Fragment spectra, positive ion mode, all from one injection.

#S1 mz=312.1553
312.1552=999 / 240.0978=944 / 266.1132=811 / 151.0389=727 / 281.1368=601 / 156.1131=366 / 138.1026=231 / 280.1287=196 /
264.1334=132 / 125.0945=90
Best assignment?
Low-mass fragments fit 156.1131 C7H14N3O+, 138.1026 C7H12N3+. No formula scored well. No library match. RT = 70 s

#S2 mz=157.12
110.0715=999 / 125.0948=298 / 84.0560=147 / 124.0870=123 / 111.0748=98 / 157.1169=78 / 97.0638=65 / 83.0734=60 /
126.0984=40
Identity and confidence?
Low-mass fragments fit 110.0715 C5H8N3+, 84.0560 C3H6N3+. No formula scored well. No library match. RT = 75 s

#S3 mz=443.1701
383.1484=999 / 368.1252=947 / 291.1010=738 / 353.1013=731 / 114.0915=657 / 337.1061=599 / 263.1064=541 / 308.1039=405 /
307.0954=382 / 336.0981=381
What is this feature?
Low-mass fragments fit 114.0915 C6H12NO+. No formula scored well. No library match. RT = 155 s

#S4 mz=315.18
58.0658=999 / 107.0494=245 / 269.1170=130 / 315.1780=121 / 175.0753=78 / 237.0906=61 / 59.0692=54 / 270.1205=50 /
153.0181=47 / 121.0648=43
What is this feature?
Low-mass fragments fit 107.0494 C7H7O+, 58.0658 C3H8N+. No formula scored well. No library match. RT = 79 s

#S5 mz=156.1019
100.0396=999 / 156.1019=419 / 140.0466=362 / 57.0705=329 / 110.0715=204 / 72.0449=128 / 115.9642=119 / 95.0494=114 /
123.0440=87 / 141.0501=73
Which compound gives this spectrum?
Low-mass fragments fit 110.0715 C5H8N3+, 100.0396 C4H6NO2+, 95.0494 C6H7O+, 72.0449 C3H6NO+, 57.0705 C4H9+. No formula scored well. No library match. RT = 95 s

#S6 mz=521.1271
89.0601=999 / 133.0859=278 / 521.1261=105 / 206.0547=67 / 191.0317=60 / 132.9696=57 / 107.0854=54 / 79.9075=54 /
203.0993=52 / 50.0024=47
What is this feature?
Low-mass fragments fit 107.0854 C8H11+, 89.0601 C4H9O2+. No formula scored well. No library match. RT = 114 s

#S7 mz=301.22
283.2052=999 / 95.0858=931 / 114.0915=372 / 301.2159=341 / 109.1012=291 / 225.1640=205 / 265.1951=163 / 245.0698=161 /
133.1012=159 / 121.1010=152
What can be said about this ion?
Low-mass fragments fit 109.1012 C8H13+, 95.0858 C7H11+. No formula scored well. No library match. RT = 135 s

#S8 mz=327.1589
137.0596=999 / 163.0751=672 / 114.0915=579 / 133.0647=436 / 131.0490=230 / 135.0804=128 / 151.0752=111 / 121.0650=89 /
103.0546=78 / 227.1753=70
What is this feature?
Low-mass fragments fit 135.0804 C9H11O+, 121.0650 C8H9O+, 114.0915 C6H12NO+, 103.0546 C8H7+. No formula scored well. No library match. RT = 129 s

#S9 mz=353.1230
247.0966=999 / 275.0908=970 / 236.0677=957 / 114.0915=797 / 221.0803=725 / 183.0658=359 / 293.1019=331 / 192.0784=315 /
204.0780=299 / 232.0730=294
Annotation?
Low-mass fragments fit 114.0915 C6H12NO+. No formula scored well. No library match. RT = 132 s

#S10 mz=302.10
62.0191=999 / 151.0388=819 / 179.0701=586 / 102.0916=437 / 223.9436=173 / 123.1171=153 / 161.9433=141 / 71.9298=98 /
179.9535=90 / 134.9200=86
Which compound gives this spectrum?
Low-mass fragments fit 102.0916 C5H12NO+. No formula scored well. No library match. RT = 64 s

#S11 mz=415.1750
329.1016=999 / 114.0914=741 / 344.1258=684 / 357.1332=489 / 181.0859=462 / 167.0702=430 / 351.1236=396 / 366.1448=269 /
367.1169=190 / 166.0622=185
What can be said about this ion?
Low-mass fragments fit 114.0914 C6H12NO+. No formula scored well. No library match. RT = 119 s

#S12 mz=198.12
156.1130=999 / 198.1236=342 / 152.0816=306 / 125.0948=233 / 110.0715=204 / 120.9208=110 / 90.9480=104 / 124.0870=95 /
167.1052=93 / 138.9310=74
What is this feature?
No formula scored well. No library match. RT = 61 s

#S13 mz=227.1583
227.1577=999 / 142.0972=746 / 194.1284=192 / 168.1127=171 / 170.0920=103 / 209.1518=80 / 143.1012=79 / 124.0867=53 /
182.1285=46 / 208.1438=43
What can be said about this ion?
Ion C11H20N3O2+, likely [M+H]+ of C11H19N3O2; structure open. What was isolated is the M+1 isotope of that ion. RT = 73 s

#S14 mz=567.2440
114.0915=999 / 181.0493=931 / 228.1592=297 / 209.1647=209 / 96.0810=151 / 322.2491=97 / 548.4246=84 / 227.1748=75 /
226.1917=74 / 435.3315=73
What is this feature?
Low-mass fragments fit 114.0915 C6H12NO+, 96.0810 C6H10N+. No formula scored well. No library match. RT = 154 s

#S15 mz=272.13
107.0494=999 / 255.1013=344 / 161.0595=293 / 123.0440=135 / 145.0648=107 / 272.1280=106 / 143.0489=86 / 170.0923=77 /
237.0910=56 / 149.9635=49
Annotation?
Low-mass fragments fit 123.0440 C7H7O2+, 107.0494 C7H7O+. No formula scored well. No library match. RT = 69 s

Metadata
Organism: Euphorbiaceae
Mass spectrometer: Q-Exactive Plus
Preparation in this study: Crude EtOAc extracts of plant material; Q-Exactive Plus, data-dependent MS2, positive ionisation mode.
Material: plant crude extract
Extract: ethyl acetate
Setting: New Caledonia
Method: Q-Exactive Plus, ddMS2, positive mode
Study: New Caledonian Euphorbiaceae part1
